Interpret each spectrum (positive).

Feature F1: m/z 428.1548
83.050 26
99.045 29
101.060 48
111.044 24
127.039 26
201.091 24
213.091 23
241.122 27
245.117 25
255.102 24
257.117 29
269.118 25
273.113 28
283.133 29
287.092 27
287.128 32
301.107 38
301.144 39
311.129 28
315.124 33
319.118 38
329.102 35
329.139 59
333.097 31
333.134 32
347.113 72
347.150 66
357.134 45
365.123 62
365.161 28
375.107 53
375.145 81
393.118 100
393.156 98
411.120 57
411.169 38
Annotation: Likely formula C19H22O10 ([M+NH4]+, ion C19H26NO10+). RT 4.2 min.

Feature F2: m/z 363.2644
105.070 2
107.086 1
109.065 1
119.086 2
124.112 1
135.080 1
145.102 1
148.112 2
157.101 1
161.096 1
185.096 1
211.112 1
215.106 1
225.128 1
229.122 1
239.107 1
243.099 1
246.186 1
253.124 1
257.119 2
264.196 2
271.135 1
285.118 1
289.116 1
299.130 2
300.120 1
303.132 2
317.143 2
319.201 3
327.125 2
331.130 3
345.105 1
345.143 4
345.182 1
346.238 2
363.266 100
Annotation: Ion formula probably C21H35N2O3+. This scan alone may not settle the call. RT 4.2 min.

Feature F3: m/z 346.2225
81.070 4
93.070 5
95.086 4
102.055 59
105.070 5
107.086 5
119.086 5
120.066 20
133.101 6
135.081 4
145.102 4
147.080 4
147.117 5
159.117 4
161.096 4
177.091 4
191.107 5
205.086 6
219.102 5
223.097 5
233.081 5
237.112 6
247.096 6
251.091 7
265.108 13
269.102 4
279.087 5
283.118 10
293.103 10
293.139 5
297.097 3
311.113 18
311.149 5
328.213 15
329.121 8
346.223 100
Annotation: Likely formula C17H31NO6 ([M+H]+, ion C17H32NO6+). Estimated probability 0.85. RT 4.3 min.
Chance of each structure for C17H31NO6 [M+H]+: CC(O)C(NC(=O)CCCCCCCCCCCC(=O)O)C(=O)O 18%; none of these 82%

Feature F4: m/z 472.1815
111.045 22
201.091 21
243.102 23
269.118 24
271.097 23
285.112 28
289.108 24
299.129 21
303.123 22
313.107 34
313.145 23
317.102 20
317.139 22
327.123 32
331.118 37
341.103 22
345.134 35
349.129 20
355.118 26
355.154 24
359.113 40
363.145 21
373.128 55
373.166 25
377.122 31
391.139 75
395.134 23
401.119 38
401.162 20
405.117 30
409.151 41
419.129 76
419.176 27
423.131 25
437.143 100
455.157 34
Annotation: Likely formula C21H26O11 ([M+NH4]+, ion C21H30NO11+). RT 4.3 min.

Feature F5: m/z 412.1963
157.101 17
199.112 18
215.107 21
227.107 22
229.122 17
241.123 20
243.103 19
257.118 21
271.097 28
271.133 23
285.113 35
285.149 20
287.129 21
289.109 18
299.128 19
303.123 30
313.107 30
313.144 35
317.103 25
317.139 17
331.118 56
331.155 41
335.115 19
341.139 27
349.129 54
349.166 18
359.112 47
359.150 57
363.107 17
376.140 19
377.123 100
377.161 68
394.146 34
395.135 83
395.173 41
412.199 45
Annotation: Likely formula C20H26O8 ([M+NH4]+, ion C20H30NO8+). Estimated probability 0.97. RT 4.3 min.

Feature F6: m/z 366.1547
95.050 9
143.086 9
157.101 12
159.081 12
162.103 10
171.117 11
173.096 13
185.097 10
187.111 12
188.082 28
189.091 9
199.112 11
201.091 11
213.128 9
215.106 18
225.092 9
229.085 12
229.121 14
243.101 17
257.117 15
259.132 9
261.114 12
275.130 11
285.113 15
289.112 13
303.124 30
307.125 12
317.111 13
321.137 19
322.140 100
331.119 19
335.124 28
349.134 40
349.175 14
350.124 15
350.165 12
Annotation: Losses from the precursor: H2O + NH3 to 331.119. Low-mass fragments fit 171.117 C13H15+, 162.103 C9H12N3+, 159.081 C11H11O+. RT 4.3 min.

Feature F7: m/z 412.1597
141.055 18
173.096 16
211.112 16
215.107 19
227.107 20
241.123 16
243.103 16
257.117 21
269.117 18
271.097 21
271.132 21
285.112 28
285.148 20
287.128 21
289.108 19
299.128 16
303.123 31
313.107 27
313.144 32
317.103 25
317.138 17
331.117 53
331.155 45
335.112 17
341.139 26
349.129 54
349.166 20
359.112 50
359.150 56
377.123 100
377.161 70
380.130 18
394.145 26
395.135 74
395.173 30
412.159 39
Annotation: Likely formula C19H22O9 ([M+NH4]+, ion C19H26NO9+). RT 4.3 min.

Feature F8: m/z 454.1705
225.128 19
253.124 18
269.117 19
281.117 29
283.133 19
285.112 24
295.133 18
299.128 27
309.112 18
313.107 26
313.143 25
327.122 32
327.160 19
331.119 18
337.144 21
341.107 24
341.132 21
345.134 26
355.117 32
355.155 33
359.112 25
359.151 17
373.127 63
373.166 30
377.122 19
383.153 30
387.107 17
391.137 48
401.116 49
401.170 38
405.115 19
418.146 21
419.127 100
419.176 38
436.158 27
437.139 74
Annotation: Ion formula probably C21H28NO10+. This scan alone may not settle the call. RT 4.4 min.

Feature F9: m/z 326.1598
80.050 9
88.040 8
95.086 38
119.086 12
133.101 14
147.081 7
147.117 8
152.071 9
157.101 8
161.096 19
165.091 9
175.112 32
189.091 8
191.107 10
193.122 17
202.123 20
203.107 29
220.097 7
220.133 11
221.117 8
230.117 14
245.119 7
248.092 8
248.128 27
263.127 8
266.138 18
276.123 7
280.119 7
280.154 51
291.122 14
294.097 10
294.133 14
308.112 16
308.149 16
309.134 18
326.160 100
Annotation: Likely formula C16H23NO6 ([M+H]+, ion C16H24NO6+). Likely class: Carboxylic acids and derivatives. Estimated probability 0.88. RT 4.4 min.

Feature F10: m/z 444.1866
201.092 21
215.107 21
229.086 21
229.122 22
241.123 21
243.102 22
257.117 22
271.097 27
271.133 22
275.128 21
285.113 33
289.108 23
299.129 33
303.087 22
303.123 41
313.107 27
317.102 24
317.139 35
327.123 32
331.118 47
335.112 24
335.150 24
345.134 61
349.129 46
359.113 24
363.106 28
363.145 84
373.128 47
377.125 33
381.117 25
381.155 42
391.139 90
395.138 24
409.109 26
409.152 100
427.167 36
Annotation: Likely formula C20H26O10 ([M+NH4]+, ion C20H30NO10+). Estimated probability 0.98. RT 4.4 min.

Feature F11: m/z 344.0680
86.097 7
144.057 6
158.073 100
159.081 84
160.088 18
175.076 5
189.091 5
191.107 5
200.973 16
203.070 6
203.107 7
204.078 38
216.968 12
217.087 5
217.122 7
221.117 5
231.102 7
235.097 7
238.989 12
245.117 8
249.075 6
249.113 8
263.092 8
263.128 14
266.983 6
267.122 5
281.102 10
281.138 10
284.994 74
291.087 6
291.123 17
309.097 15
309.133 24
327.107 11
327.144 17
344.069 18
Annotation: Likely calcium adduct ion: CaC9H22NO8S+. Estimated probability 0.66. RT 4.4 min.

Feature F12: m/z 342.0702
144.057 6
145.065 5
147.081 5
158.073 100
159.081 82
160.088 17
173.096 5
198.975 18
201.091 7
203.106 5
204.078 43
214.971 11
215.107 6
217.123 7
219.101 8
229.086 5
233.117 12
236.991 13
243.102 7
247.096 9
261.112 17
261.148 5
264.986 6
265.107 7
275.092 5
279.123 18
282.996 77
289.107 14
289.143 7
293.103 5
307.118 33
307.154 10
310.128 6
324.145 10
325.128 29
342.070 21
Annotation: Ion formula probably C15H21BrNO3+. Estimated probability 0.65. RT 4.4 min.

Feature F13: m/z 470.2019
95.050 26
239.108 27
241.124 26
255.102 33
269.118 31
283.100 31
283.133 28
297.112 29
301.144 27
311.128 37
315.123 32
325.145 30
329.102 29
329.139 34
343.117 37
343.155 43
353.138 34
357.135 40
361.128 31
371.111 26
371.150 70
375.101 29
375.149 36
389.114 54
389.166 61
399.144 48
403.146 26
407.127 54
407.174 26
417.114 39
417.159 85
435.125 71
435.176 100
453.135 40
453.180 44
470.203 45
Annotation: Likely formula C22H28O10 ([M+NH4]+, ion C22H32NO10+). RT 4.5 min.

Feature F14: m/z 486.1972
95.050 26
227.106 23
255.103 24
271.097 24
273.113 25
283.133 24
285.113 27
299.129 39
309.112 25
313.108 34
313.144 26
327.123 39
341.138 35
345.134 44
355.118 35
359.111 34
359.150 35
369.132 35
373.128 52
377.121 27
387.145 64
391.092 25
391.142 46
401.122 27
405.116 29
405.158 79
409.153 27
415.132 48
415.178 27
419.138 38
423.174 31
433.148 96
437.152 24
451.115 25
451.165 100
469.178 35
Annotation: Composition C22H32NO11+; not identified further. RT 4.5 min.

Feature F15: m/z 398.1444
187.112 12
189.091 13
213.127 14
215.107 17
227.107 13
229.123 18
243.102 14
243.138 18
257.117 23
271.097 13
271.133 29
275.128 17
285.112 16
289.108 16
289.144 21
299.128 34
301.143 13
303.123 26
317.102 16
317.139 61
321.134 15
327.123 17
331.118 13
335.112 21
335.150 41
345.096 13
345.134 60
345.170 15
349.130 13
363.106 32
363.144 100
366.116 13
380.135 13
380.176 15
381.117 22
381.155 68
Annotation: Composition C18H24NO9+; not identified further. RT 4.6 min.

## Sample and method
Source given for the study: environmental samples
Instrument: Q Exactive
Preparation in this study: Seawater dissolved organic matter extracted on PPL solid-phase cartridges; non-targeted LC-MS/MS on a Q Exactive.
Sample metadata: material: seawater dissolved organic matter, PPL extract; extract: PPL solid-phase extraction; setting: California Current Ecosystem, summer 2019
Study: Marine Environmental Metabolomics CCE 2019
